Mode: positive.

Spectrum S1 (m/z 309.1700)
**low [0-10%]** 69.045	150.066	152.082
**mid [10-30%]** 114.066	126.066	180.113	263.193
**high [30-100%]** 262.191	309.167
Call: By mass alone: 152.082 C7H10N3O+, 126.066 C5H8N3O+, 114.066 C4H8N3O+, 69.045 C3H5N2+. No formula scored well. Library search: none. Retention time: 4.4 min.

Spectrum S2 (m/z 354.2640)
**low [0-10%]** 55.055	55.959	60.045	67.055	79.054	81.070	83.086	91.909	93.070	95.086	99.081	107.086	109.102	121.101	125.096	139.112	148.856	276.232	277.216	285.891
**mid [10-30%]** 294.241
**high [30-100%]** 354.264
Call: Ion formula C20H36NO4+; adduct and structure open. Confidence 1.00. Retention time: 6.0 min.
Peak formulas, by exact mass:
- 354.264 = C20H36NO4+ (precursor)
- 277.216 = C18H29O2+
- 276.232 = C18H30NO+
- 139.112 = C9H15O+
- 125.096 = C8H13O+
- 121.101 = C9H13+
- 109.102 = C8H13+
- 107.086 = C8H11+
- 99.081 = C6H11O+
- 95.086 = C7H11+
- 93.070 = C7H9+
- 83.086 = C6H11+
- 81.070 = C6H9+
- 79.054 = C6H7+
- 67.055 = C5H7+
- 60.045 = C2H6NO+
- 55.055 = C4H7+

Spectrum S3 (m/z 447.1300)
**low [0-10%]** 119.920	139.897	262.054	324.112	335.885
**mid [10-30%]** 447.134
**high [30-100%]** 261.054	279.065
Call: Candidate ion formulas, none certain: C23H19N4O6+ (score 0.10, explains 64%). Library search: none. Retention time: 0.9 min.

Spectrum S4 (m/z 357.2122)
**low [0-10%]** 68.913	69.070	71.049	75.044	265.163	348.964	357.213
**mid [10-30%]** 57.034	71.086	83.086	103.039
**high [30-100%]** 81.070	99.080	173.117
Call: Tentatively CCC(COCC(O)CO)(COCC(O)CO)COCC(O)CO (C15H32O9, [M+H]+). Likely class: Glycerolipids. Confidence 0.54. Retention time: 1.9 min.
Peak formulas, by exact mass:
- 357.213 = C15H33O9+ (precursor)
- 173.117 = C9H17O3+
- 103.039 = C4H7O3+
- 99.080 = C6H11O+
- 83.086 = C6H11+
- 81.070 = C6H9+
- 75.044 = C3H7O2+
- 71.086 = C5H11+
- 71.049 = C4H7O+
- 69.070 = C5H9+
- 57.034 = C3H5O+
Structure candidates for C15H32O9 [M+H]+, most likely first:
- CCC(COCC(O)CO)(COCC(O)CO)COCC(O)CO: 0.54
- 3-[5,6-bis(2,3-dihydroxypropoxy)hexoxy]propane-1,2-diol, OCC(O)COCCCCC(COCC(O)CO)OCC(O)CO: 0.04
- CCC(COC(CO)CO)(COC(CO)CO)COC(CO)CO (in silico): 0.04
- none of these: 0.38

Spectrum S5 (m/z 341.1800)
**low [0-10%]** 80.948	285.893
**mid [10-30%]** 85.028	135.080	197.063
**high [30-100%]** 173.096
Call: By mass alone: 135.080 C9H11O+, 85.028 C4H5O2+. Candidate ion formulas, none certain: C14H29O9+ (score 0.45, explains 67%). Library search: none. Retention time: 4.6 min.

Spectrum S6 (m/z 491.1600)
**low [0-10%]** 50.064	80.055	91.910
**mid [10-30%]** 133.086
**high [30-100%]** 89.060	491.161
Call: By mass alone: 133.086 C6H13O3+, 89.060 C4H9O2+. Candidate ion formulas, none certain: C17H31O16+ (score 0.47, explains 61%). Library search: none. Retention time: 3.5 min.

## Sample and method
Organism or sample type: Homo sapiens
Instrument: Q Exactive
Study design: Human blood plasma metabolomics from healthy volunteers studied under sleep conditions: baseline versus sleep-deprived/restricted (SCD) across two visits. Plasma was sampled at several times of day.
This injection: time: Visit2; clinical group: sleep deprivation; method: C18 positive mode Q Exactive; material: blood plasma; sampling clock time: 5:20; extract: methanol-water (4:1)
Title: ONR Primary - Human-Plasma
Keywords: GNPS, metabolomics, sleep, humans
Accession: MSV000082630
